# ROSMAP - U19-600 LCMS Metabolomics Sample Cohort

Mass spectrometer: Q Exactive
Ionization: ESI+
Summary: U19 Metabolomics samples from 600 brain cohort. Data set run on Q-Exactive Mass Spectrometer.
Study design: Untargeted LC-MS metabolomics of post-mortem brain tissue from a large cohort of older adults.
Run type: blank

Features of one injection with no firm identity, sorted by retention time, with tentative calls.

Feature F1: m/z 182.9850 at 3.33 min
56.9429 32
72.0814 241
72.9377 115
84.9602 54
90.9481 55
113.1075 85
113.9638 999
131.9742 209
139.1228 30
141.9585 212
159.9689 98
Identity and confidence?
Likely inorganic or metal-containing ion.

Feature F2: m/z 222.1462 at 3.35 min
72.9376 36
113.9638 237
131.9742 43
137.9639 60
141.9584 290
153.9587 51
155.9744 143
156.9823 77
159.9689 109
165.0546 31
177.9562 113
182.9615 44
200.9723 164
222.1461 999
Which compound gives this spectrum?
The ion is C11H21NNaO2+. Another ion of the same compound would help confirm this. Much of the strong signal is not assigned to this ion.

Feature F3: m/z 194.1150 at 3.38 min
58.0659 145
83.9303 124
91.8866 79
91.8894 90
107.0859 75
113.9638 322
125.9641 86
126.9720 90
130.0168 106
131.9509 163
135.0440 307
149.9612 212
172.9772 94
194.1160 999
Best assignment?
Likely inorganic or metal-containing ion. A better scan would help confirm this.

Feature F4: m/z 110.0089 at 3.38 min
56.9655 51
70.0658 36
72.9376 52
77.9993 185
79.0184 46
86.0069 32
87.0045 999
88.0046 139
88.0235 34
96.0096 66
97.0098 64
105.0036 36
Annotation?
Likely magnesium adduct ion: MgC3H4NO2+.

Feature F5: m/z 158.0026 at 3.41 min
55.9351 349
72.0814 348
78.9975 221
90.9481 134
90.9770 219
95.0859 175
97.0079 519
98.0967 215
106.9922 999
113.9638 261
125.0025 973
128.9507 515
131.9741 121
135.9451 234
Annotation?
Unassigned.

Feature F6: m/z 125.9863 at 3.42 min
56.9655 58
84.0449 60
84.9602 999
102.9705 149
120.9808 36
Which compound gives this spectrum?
Likely calcium adduct ion: CaC3H4NO2+.

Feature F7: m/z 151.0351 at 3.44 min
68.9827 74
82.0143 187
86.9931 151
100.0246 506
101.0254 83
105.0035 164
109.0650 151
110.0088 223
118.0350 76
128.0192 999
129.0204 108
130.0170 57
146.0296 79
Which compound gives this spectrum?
Likely magnesium adduct ion: MgC5H7N2O2+.

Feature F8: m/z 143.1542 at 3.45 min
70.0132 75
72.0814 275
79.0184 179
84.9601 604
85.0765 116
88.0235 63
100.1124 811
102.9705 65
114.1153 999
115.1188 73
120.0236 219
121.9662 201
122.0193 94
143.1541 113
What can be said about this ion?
C8H19N2+; most likely C8H18N2 as [M+H]+. No structure assigned.
Assigned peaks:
  72.0814 C4H10N+ (loss of C4H9N)
  85.0765 C4H9N2+ (loss of C4H10)
  100.1124 C6H14N+ (loss of C2H5N)
  143.1541 precursor

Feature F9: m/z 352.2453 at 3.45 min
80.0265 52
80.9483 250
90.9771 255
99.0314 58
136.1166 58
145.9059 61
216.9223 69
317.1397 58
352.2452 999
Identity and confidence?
The ion is C18H35NNaO4+. Another ion of the same compound would help confirm this.

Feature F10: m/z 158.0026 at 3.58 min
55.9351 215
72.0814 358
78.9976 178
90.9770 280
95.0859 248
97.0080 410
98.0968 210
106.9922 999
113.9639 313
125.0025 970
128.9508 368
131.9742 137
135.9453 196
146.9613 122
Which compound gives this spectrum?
No annotation.

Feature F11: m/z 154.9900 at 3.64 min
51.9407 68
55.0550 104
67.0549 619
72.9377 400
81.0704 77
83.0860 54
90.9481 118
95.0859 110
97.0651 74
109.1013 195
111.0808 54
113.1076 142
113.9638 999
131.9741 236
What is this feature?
Likely iron adduct ion: FeC4H7N2O+.

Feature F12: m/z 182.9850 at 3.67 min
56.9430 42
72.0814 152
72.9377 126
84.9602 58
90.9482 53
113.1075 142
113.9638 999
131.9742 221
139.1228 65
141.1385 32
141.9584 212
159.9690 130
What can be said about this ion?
Likely inorganic or metal-containing ion.

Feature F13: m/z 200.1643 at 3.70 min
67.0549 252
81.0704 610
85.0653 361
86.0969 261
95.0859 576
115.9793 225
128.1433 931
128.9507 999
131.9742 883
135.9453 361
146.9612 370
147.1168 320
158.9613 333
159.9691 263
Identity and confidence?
Tentative composition C11H22NO2+. A better scan would help confirm this. Much of the strong signal is not assigned to this ion.

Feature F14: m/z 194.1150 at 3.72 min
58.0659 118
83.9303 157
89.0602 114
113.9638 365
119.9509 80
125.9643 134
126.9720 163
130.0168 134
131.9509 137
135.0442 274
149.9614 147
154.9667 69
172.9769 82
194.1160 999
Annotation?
Likely inorganic or metal-containing ion. A better scan would help confirm this.

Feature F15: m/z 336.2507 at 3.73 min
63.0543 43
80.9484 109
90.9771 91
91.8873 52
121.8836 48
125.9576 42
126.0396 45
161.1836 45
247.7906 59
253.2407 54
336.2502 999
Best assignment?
Tentative composition C18H35NNaO3+.

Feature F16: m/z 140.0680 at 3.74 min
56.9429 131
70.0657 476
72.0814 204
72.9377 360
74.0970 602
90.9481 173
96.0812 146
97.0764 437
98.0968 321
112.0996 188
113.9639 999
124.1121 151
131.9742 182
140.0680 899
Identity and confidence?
By mass alone: 72.0814 C4H10N+, 70.0657 C4H8N+.

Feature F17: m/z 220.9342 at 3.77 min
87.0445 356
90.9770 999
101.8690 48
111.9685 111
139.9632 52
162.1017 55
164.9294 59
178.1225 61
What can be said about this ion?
Likely inorganic or metal-containing ion. A better scan would help confirm this.

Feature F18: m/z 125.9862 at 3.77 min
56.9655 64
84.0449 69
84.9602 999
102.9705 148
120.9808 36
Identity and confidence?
Likely calcium adduct ion: CaC3H4NO2+.

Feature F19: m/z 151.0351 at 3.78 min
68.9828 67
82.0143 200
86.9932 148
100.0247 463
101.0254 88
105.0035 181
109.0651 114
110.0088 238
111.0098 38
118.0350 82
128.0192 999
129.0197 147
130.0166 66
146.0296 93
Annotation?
Likely magnesium adduct ion: MgC5H7N2O2+.

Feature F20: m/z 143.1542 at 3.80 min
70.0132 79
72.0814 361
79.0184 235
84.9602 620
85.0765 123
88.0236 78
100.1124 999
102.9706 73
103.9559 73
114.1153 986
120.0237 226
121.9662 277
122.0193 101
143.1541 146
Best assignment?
C8H19N2+; most likely C8H18N2 as [M+H]+. No structure assigned.
Assigned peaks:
  72.0814 C4H10N+ (loss of C4H9N)
  85.0765 C4H9N2+ (loss of C4H10)
  100.1124 C6H14N+ (loss of C2H5N)
  143.1541 precursor

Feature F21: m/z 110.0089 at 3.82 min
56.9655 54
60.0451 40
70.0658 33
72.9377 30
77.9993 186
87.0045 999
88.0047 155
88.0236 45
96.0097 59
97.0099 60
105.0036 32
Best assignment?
Likely magnesium adduct ion: MgC3H4NO2+.

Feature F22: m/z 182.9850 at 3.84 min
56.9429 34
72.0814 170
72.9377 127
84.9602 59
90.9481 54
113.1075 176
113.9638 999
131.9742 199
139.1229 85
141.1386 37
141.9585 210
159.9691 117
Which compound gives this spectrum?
Likely inorganic or metal-containing ion.

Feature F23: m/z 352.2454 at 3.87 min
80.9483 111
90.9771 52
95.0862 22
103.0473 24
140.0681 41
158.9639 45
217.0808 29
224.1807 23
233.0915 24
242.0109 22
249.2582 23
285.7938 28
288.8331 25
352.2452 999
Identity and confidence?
The ion is C18H35NNaO4+. Another ion of the same compound would help confirm this.

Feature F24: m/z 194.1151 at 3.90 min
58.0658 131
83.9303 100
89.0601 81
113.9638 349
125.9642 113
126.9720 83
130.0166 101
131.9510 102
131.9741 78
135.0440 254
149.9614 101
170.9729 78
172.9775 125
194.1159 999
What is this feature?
Likely inorganic or metal-containing ion. A better scan would help confirm this.

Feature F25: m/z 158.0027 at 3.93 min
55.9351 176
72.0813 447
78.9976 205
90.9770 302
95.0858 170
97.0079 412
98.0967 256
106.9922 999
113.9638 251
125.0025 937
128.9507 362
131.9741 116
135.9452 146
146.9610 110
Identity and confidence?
Not annotated.

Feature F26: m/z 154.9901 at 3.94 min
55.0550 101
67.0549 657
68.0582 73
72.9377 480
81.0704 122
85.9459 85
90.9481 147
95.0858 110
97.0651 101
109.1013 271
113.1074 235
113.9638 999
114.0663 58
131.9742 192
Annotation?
Likely iron adduct ion: FeC4H7N2O+.

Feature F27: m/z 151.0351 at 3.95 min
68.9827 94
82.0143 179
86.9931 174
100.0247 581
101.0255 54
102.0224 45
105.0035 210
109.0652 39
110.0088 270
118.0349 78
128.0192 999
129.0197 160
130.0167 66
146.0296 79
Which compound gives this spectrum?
Likely magnesium adduct ion: MgC5H7N2O2+.

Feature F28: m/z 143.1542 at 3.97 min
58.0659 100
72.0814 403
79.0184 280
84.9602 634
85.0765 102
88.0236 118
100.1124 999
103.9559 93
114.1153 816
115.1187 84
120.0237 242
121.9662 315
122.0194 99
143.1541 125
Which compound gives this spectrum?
C8H19N2+; most likely C8H18N2 as [M+H]+. No structure assigned.
Assigned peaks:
  58.0659 C3H8N+ (loss of C5H11N)
  72.0814 C4H10N+ (loss of C4H9N)
  85.0765 C4H9N2+ (loss of C4H10)
  100.1124 C6H14N+ (loss of C2H5N)
  143.1541 precursor

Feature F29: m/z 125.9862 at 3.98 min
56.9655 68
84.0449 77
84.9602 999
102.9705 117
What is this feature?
Likely calcium adduct ion: CaC3H4NO2+.
